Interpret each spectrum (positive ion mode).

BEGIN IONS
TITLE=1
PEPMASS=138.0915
56.0501 1 C3H6N+
96.0811 2 C6H10N+
99.1024 1
104.1206 1
110.0966 1 C7H12N+
138.0914 100 precursor
END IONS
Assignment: Best ion formula, uncertain: C8H12NO+. Confidence 0.88. Retention time: 292 s. CE 30.
Possible structures for C8H11NO [M+H]+ (probability): 0.12 7-ethenyl-4-azaspiro[2.4]heptan-5-one, C=CC1CC(=O)NC12CC2; 0.04 4-ethenyl-3-prop-1-en-2-ylazetidin-2-one, C=CC1NC(=O)C1C(=C)C; 0.04 1,3-bis(ethenyl)pyrrolidin-2-one, C=CC1CCN(C=C)C1=O; 0.80 something else

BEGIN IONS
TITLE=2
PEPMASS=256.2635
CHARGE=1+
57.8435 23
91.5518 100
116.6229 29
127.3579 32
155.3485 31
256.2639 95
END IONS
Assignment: Composition C16H34NO+; not identified further. A better scan would help confirm this. Retention time: 294 s. CE 30.

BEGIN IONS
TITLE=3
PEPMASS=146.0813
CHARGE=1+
72.0818 100 C4H10N+
83.0497 17 C5H7O+
86.0972 40
104.9926 26
112.1125 23
128.0713 25 C6H10NO2+
146.0816 65 precursor
END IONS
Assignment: Likely formula C6H11NO3 ([M+H]+, ion C6H12NO3+). Confidence 0.82. The spectrum may be mixed. Retention time: 294 s. CE 30.

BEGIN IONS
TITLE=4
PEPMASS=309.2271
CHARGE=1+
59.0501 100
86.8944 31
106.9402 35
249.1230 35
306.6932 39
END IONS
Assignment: Tentatively PPG (5), CC(O)COC(C)COC(C)COC(C)COC(C)CO (C15H32O6, [M+H]+). Some main peaks are unassigned, so the spectrum may be mixed. Retention time: 294 s. CE 30.

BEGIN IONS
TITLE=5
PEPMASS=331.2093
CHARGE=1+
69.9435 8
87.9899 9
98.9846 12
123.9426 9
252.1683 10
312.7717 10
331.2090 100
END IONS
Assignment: Best ion formula, uncertain: C15H32NaO6+. Another ion of the same compound would help confirm this. The spectrum may be mixed. Retention time: 290 s. CE 30.

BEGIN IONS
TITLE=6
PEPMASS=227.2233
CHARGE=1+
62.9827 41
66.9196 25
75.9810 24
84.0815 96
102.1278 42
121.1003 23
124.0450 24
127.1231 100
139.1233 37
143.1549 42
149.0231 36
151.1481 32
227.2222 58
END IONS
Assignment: Candidate ion formulas, none certain: C12H27N4+, score 0.19. The spectrum may be mixed. Retention time: 290 s. CE 30.

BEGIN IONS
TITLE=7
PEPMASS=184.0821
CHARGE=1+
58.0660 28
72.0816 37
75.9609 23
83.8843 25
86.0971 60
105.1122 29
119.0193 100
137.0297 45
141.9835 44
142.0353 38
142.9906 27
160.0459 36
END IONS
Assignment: Mass differences fit C3H6 to 142.0353. Retention time: 289 s. CE 30.

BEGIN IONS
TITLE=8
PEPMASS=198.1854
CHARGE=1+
70.0659 39 C4H8N+
123.0808 39
138.1276 100 C9H16N+
138.8840 35
180.9753 27
198.1853 96 precursor
END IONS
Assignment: Best ion formula, uncertain: C12H24NO+. Confidence 0.81. The spectrum may be mixed. Retention time: 292 s. CE 30.

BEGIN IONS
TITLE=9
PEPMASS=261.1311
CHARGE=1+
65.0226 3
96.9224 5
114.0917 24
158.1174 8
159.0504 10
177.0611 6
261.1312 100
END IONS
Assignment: Best ion formula, uncertain: C10H22NaO6+. Another ion of the same compound would help confirm this. The spectrum may be mixed. Retention time: 290 s. CE 30.

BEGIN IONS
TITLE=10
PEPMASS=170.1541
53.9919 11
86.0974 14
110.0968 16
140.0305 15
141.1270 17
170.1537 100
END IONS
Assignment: Best ion formula, uncertain: C10H20NO+. A better scan would help confirm this. The spectrum may be mixed. Retention time: 293 s. CE 30.

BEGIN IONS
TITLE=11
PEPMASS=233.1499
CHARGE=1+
50.0715 7
55.9848 6
57.0033 6
60.0836 6
113.0839 18
130.0864 100 C6H12NO2+
153.0675 7 C7H9N2O2+
233.1497 29 precursor
END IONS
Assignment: Likely formula C10H20N2O4 ([M+H]+, ion C10H21N2O4+). A better scan would help confirm this. Confidence 0.82. Retention time: 290 s. CE 30.
Possible structures for C10H20N2O4 [M+H]+ (probability): 0.11 [O-][N+]1(CC[N+]2([O-])CCOCC2)CCOCC1 (in silico); 0.89 something else

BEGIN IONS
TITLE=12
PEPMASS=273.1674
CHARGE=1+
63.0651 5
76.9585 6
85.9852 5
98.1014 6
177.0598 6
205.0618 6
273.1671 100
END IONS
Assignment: Best ion formula, uncertain: C12H26NaO5+. Another ion of the same compound would help confirm this. Retention time: 289 s. CE 30.

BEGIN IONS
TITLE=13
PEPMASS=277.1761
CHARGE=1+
100.0763 23 C5H10NO+
112.0761 8 C6H10NO+
114.0919 4 C6H12NO+
130.0865 35 C6H12NO2+
159.0889 2
174.1126 64 C8H16NO3+
277.1757 100 precursor
END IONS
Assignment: Best ion formula, uncertain: C12H25N2O5+. Confidence 0.81. Retention time: 290 s. CE 30.

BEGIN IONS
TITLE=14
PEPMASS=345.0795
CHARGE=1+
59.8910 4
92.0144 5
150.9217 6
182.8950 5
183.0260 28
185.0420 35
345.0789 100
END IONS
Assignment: Best ion formula, uncertain: C12H18NaO10+. Another ion of the same compound would help confirm this. Retention time: 290 s. CE 30.

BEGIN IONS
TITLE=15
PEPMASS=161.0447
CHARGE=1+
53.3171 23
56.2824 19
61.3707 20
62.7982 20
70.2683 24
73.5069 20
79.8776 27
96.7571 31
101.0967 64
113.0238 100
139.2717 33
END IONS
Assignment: Best ion formula, uncertain: C6H9O5+. A better scan would help confirm this. Some main peaks are unassigned, so the spectrum may be mixed. Retention time: 291 s. CE 30.

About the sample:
Source: Homo sapiens
Acquired on: Thermo Q Exactive Orbitrap
Study design: Untargeted lipidomics of whole blood from patients with maple syrup urine disease (MSUD), MSUD patients after liver transplantation, and healthy controls. The study asks how blood lipid profiles differ between these groups.
Clinical group: healthy control
Method: reversed-phase C18, positive mode
Material: whole blood
Extract: methanol
Run details: sample source: Whole blood
Data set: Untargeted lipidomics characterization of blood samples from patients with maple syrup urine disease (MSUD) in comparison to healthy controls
